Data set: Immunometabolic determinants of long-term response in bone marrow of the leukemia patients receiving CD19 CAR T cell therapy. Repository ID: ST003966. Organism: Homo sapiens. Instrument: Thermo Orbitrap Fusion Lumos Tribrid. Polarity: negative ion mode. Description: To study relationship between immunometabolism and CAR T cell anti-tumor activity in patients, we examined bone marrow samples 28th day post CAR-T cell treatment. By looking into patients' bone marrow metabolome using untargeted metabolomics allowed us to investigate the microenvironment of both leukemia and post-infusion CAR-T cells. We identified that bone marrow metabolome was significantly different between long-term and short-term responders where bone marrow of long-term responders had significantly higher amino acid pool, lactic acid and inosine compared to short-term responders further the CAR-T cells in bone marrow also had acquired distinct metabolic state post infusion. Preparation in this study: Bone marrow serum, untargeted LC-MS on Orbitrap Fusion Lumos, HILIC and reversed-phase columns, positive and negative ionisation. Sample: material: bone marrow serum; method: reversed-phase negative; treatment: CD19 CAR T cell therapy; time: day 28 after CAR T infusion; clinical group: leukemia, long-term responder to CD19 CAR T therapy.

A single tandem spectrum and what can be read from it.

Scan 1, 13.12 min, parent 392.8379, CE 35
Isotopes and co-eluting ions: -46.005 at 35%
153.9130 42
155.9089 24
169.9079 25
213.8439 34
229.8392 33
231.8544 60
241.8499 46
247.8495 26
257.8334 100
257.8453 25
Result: Likely inorganic or metal-containing ion. Estimated probability 0.80.
